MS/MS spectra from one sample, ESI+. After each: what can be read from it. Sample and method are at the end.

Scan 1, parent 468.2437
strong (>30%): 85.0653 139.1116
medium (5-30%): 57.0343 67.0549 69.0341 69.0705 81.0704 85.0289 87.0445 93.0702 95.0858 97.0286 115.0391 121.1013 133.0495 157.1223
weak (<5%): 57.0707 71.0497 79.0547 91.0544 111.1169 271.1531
Tentative formulas, best first: C20H38NO11+ 0.75. The first would be C20H34O11 as [M+NH4]+. Assuming C20H38NO11+: fragments: 157.1223 C9H17O2+, 139.1116 C9H15O+, 133.0495 C5H9O4+, 121.1013 C9H13+, 115.0391 C5H7O3+, 111.1169 C8H15+, 97.0286 C5H5O2+, 95.0858 C7H11+, 93.0702 C7H9+, 87.0445 C4H7O2+, 85.0653 C5H9O+, 85.0289 C4H5O2+, 81.0704 C6H9+, 79.0547 C6H7+, 69.0705 C5H9+, 69.0341 C4H5O+, 67.0549 C5H7+, 57.0707 C4H9+, 57.0343 C3H5O+. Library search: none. Energy setting: 27.5.

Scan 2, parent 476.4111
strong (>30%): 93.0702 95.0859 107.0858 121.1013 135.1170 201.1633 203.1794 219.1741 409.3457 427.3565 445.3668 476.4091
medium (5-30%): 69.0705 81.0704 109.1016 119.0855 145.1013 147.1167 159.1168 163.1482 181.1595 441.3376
Low-mass fragments fit 163.1482 C12H19+, 159.1168 C12H15+, 147.1167 C11H15+, 145.1013 C11H13+, 135.1170 C10H15+, 121.1013 C9H13+, 119.0855 C9H11+, 109.1016 C8H13+, 107.0858 C8H11+, 95.0859 C7H11+, 93.0702 C7H9+, 81.0704 C6H9+. Tentative formulas, best first: C30H54NO3+ 0.45. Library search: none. Energy setting: 27.5.

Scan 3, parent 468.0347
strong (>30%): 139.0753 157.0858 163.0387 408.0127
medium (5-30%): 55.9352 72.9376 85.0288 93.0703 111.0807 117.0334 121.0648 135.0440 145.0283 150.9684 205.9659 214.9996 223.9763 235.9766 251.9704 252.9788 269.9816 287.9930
Low-mass fragments fit 157.0858 C8H13O3+, 121.0648 C8H9O+, 111.0807 C7H11O+, 93.0703 C7H9+, 85.0288 C4H5O2+. No formula scored well. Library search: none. Energy setting: 27.5.

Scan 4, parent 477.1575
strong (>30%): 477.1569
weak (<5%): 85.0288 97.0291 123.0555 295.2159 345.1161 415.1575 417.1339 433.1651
Precursor loses C5H8O4 to 345.1161. Low-mass fragments fit 123.0555 C6H7N2O+, 85.0288 C4H5O2+. No formula scored well. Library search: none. Energy setting: 27.5.

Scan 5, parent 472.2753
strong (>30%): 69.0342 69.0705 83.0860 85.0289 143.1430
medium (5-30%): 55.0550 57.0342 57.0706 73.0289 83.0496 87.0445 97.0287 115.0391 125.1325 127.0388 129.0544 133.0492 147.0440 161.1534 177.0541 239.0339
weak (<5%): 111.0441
C20H42NO11+; most likely C20H38O11 as [M+NH4]+. No structure assigned. Class: Fatty Acyls. Energy setting: 27.5.
Peak formulas, by exact mass: 177.0541 C10H9O3+; 161.1534 C9H21O2+; 147.0440 C9H7O2+; 143.1430 C9H19O+; 133.0492 C5H9O4+; 129.0544 C6H9O3+; 127.0388 C6H7O3+; 125.1325 C9H17+; 115.0391 C5H7O3+; 111.0441 C6H7O2+; 97.0287 C5H5O2+; 87.0445 C4H7O2+; 85.0289 C4H5O2+; 83.0860 C6H11+; 83.0496 C5H7O+; 73.0289 C3H5O2+; 69.0705 C5H9+; 69.0342 C4H5O+; 57.0706 C4H9+; 57.0342 C3H5O+; 55.0550 C4H7+

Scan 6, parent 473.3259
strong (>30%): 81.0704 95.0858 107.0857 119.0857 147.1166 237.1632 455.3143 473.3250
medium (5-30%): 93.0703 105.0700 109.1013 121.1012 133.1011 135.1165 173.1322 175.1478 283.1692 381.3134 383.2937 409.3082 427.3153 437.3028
Ion formula C29H45O5+; adduct and structure open. Energy setting: 27.5.
Peak formulas, by exact mass: 473.3250 C29H45O5+ (precursor); 383.2937 C26H39O2+ (C3H6O3 lost); 283.1692 C19H23O2+; 237.1632 C18H21+; 175.1478 C13H19+; 173.1322 C13H17+; 147.1166 C11H15+; 135.1165 C10H15+; 133.1011 C10H13+; 121.1012 C9H13+; 119.0857 C9H11+; 109.1013 C8H13+; 107.0857 C8H11+; 105.0700 C8H9+; 95.0858 C7H11+; 93.0703 C7H9+; 81.0704 C6H9+

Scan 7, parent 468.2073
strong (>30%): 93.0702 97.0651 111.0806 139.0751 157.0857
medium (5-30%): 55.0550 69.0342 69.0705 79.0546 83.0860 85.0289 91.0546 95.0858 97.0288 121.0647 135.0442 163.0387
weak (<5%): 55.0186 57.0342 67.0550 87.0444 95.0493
C19H34NO12+; most likely C19H30O12 as [M+NH4]+. No structure assigned. Energy setting: 27.5.
Peak formulas, by exact mass: 163.0387 C9H7O3+; 157.0857 C8H13O3+; 139.0751 C8H11O2+; 135.0442 C8H7O2+; 121.0647 C8H9O+; 111.0806 C7H11O+; 97.0651 C6H9O+; 97.0288 C5H5O2+; 95.0858 C7H11+; 95.0493 C6H7O+; 93.0702 C7H9+; 91.0546 C7H7+; 87.0444 C4H7O2+; 85.0289 C4H5O2+; 83.0860 C6H11+; 79.0546 C6H7+; 69.0705 C5H9+; 69.0342 C4H5O+; 67.0550 C5H7+; 55.0550 C4H7+

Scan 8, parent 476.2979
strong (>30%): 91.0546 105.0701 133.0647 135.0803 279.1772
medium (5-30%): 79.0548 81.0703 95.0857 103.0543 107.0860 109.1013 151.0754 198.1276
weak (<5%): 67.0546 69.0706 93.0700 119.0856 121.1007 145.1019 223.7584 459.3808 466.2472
Low-mass fragments fit 135.0803 C9H11O+, 109.1013 C8H13+, 107.0860 C8H11+, 105.0701 C8H9+, 103.0543 C8H7+, 95.0857 C7H11+, 91.0546 C7H7+, 81.0703 C6H9+, 79.0548 C6H7+. Possible markers: 91.0546 (benzyl or tropylium). Tentative formulas, best first: C25H43NNaO6+ 0.10. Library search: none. Energy setting: 27.5.

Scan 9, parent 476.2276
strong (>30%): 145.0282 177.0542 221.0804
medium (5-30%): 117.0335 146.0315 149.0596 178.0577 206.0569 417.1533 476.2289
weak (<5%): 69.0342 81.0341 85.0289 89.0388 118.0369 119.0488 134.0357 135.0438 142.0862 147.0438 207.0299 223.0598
Best ion formula, uncertain: C25H34NO8+. Energy setting: 27.5.
Peak formulas, by exact mass: 476.2289 C25H34NO8+ (precursor); 417.1533 C22H25O8+ (C3H9N lost); 221.0804 C12H13O4+; 177.0542 C10H9O3+; 149.0596 C9H9O2+; 145.0282 C9H5O2+; 142.0862 C7H12NO2+; 117.0335 C8H5O+

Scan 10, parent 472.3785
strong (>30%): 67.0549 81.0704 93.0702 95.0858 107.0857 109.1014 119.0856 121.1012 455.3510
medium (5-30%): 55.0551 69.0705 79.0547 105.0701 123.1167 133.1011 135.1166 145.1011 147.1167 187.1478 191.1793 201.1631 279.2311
C30H50NO3+; most likely C30H46O3 as [M+NH4]+. No structure assigned. Energy setting: 27.5.
Peak formulas, by exact mass: 455.3510 C30H47O3+ (NH3 lost); 279.2311 C18H31O2+; 201.1631 C15H21+; 191.1793 C14H23+; 187.1478 C14H19+; 147.1167 C11H15+; 145.1011 C11H13+; 135.1166 C10H15+; 133.1011 C10H13+; 123.1167 C9H15+; 121.1012 C9H13+; 119.0856 C9H11+; 109.1014 C8H13+; 107.0857 C8H11+; 105.0701 C8H9+; 95.0858 C7H11+; 93.0702 C7H9+; 81.0704 C6H9+; 79.0547 C6H7+; 69.0705 C5H9+; 67.0549 C5H7+; 55.0551 C4H7+

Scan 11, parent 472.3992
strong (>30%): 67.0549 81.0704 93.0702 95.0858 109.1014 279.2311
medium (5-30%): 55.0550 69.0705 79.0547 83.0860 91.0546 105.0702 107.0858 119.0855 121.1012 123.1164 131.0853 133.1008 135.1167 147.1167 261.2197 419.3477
C27H54NO5+; most likely C27H50O5 as [M+NH4]+. No structure assigned. Energy setting: 27.5.
Peak formulas, by exact mass: 147.1167 C11H15+; 135.1167 C10H15+; 133.1008 C10H13+; 131.0853 C10H11+; 123.1164 C9H15+; 121.1012 C9H13+; 119.0855 C9H11+; 109.1014 C8H13+; 107.0858 C8H11+; 105.0702 C8H9+; 95.0858 C7H11+; 93.0702 C7H9+; 91.0546 C7H7+; 83.0860 C6H11+; 81.0704 C6H9+; 79.0547 C6H7+; 69.0705 C5H9+; 67.0549 C5H7+; 55.0550 C4H7+

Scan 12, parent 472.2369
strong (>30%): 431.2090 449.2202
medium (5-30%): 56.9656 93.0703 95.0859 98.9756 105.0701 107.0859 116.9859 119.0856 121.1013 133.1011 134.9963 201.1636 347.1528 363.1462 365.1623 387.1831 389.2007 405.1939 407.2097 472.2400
Low-mass fragments fit 133.1011 C10H13+, 121.1013 C9H13+, 119.0856 C9H11+, 107.0859 C8H11+, 105.0701 C8H9+, 95.0859 C7H11+, 93.0703 C7H9+. No formula scored well. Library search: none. Energy setting: 27.5.

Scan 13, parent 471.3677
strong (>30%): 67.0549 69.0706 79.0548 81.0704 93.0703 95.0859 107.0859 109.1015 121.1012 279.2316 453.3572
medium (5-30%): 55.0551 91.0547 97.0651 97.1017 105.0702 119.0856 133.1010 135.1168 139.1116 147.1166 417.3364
C27H51O6+; most likely C27H50O6 as [M+H]+. No structure assigned. Energy setting: 27.5.
Peak formulas, by exact mass: 453.3572 C27H49O5+ (H2O lost); 417.3364 C27H45O3+ (3 H2O lost); 279.2316 C18H31O2+; 147.1166 C11H15+; 139.1116 C9H15O+; 135.1168 C10H15+; 133.1010 C10H13+; 121.1012 C9H13+; 119.0856 C9H11+; 109.1015 C8H13+; 107.0859 C8H11+; 105.0702 C8H9+; 97.1017 C7H13+; 97.0651 C6H9O+; 95.0859 C7H11+; 93.0703 C7H9+; 91.0547 C7H7+; 81.0704 C6H9+; 79.0548 C6H7+; 69.0706 C5H9+; 67.0549 C5H7+; 55.0551 C4H7+

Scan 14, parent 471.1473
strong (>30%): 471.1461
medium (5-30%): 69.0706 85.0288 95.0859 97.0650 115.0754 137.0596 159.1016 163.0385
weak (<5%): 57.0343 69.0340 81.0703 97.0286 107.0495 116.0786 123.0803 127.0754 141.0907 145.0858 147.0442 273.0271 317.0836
Low-mass fragments fit 159.1016 C8H15O3+, 145.0858 C7H13O3+, 141.0907 C8H13O2+, 127.0754 C7H11O2+, 123.0803 C8H11O+, 115.0754 C6H11O2+, 107.0495 C7H7O+, 97.0650 C6H9O+, 97.0286 C5H5O2+, 95.0859 C7H11+, 85.0288 C4H5O2+, 81.0703 C6H9+, 69.0340 C4H5O+. No formula scored well. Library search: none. Energy setting: 27.5.

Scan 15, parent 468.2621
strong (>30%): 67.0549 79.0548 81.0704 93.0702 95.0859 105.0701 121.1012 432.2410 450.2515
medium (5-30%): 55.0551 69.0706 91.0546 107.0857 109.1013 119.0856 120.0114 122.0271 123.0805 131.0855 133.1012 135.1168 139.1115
Precursor loses H2O to 450.2515, 2 H2O to 432.2410. Low-mass fragments fit 139.1115 C9H15O+, 135.1168 C10H15+, 133.1012 C10H13+, 131.0855 C10H11+, 123.0805 C8H11O+, 121.1012 C9H13+, 119.0856 C9H11+, 109.1013 C8H13+, 107.0857 C8H11+, 105.0701 C8H9+, 95.0859 C7H11+, 93.0702 C7H9+, 91.0546 C7H7+, 81.0704 C6H9+, 79.0548 C6H7+. Possible markers: 91.0546 (benzyl or tropylium). Tentative formulas, best first: C21H42NO8S+ 0.37. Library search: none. Energy setting: 27.5.

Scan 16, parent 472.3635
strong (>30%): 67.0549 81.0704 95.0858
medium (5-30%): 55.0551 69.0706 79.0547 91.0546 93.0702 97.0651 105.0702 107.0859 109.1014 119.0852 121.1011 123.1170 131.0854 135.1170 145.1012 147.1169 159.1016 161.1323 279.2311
Best ion formula, uncertain: C26H50NO6+. This spectrum alone may not be enough to confirm it. Energy setting: 27.5.
Candidates for C26H46O6 [M+NH4]+, with the chance of each: CCOCCOCCOCCOCCOCCOc1ccc(C(C)(C)CC(C)(C)C)cc1 (0.22); none of these (0.78)
Peak formulas, by exact mass: 279.2311 C18H31O2+; 161.1323 C12H17+; 159.1016 C8H15O3+; 147.1169 C11H15+; 145.1012 C11H13+; 135.1170 C10H15+; 131.0854 C10H11+; 123.1170 C9H15+; 121.1011 C9H13+; 119.0852 C9H11+; 109.1014 C8H13+; 107.0859 C8H11+; 105.0702 C8H9+; 97.0651 C6H9O+; 95.0858 C7H11+; 93.0702 C7H9+; 91.0546 C7H7+; 81.0704 C6H9+; 79.0547 C6H7+; 69.0706 C5H9+; 67.0549 C5H7+; 55.0551 C4H7+

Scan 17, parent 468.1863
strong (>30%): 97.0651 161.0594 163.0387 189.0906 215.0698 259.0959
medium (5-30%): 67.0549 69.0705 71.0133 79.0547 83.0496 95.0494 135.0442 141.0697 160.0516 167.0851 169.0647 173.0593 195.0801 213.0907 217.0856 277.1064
C22H30NO10+; most likely C22H26O10 as [M+NH4]+. No structure assigned. Energy setting: 27.5.
Peak formulas, by exact mass: 277.1064 C15H17O5+; 259.0959 C15H15O4+; 217.0856 C13H13O3+; 215.0698 C13H11O3+; 213.0907 C14H13O2+; 195.0801 C14H11O+; 189.0906 C12H13O2+; 173.0593 C11H9O2+; 169.0647 C12H9O+; 167.0851 C13H11+; 163.0387 C9H7O3+; 161.0594 C10H9O2+; 160.0516 C10H8O2+•; 141.0697 C11H9+; 135.0442 C8H7O2+; 97.0651 C6H9O+; 95.0494 C6H7O+; 83.0496 C5H7O+; 79.0547 C6H7+; 71.0133 C3H3O2+; 69.0705 C5H9+; 67.0549 C5H7+

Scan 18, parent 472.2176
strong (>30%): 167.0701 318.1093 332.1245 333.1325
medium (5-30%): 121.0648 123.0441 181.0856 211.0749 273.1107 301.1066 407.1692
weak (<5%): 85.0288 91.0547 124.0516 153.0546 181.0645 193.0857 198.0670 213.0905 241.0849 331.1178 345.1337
Best ion formula, uncertain: C22H34NO10+. Energy setting: 27.5.
Peak formulas, by exact mass: 407.1692 C21H27O8+ (CH7NO2 lost); 211.0749 C14H11O2+; 181.0856 C10H13O3+; 181.0645 C13H9O+; 167.0701 C9H11O3+; 123.0441 C7H7O2+; 121.0648 C8H9O+

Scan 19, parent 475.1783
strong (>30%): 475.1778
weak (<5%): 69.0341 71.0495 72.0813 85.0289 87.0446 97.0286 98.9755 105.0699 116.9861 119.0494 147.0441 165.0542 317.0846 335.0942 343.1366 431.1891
Best ion formula, uncertain: C19H32NaO12+. Energy setting: 27.5.
Peak formulas, by exact mass: 475.1778 C19H32NaO12+ (precursor); 431.1891 C18H32NaO10+ (CO2 lost); 343.1366 C14H24NaO8+; 335.0942 C11H20NaO10+; 317.0846 C11H18NaO9+; 165.0542 C9H9O3+; 147.0441 C9H7O2+; 119.0494 C8H7O+; 105.0699 C8H9+; 97.0286 C5H5O2+; 87.0446 C4H7O2+; 85.0289 C4H5O2+; 71.0495 C4H7O+; 69.0341 C4H5O+

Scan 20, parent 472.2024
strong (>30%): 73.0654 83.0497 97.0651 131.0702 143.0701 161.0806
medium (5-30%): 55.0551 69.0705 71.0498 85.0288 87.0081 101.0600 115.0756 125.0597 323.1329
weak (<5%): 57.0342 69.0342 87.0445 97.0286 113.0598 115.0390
Best ion formula, uncertain: C18H34NO13+. Energy setting: 27.5.
Peak formulas, by exact mass: 323.1329 C13H23O9+; 161.0806 C7H13O4+; 143.0701 C7H11O3+; 131.0702 C6H11O3+; 125.0597 C7H9O2+; 115.0756 C6H11O2+; 101.0600 C5H9O2+; 97.0651 C6H9O+; 97.0286 C5H5O2+; 87.0081 C3H3O3+; 85.0288 C4H5O2+; 83.0497 C5H7O+; 73.0654 C4H9O+; 71.0498 C4H7O+; 69.0705 C5H9+; 69.0342 C4H5O+; 55.0551 C4H7+

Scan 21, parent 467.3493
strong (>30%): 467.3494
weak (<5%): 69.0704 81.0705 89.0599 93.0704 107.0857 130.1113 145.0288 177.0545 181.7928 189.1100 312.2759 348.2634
Tentative formulas, best first: C24H52O6P+ 0.68; C29H48NaO3+ 0.24. The first would be C24H51O6P as [M+H]+. Assuming C24H52O6P+: assigned ions: 107.0857 C8H11+, 93.0704 C7H9+, 81.0705 C6H9+, 69.0704 C5H9+. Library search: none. Energy setting: 27.5.

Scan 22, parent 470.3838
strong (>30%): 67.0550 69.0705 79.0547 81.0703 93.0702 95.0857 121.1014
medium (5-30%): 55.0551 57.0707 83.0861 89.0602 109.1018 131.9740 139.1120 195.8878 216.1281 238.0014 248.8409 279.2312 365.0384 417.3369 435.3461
Best ion formula, uncertain: C27H52NO5+. Energy setting: 27.5.
Peak formulas, by exact mass: 435.3461 C27H47O4+ (H2O + NH3 lost); 417.3369 C27H45O3+ (2 H2O + NH3 lost); 279.2312 C18H31O2+; 139.1120 C9H15O+; 121.1014 C9H13+; 109.1018 C8H13+; 95.0857 C7H11+; 93.0702 C7H9+; 83.0861 C6H11+; 81.0703 C6H9+; 79.0547 C6H7+; 69.0705 C5H9+; 67.0550 C5H7+; 57.0707 C4H9+; 55.0551 C4H7+

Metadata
Study organism: Crataegus pinnatifida
Instrument: Q Exactive
Project: Reference metabolome of Crataegus pinnatifida, several tissues, redundant spectra removed
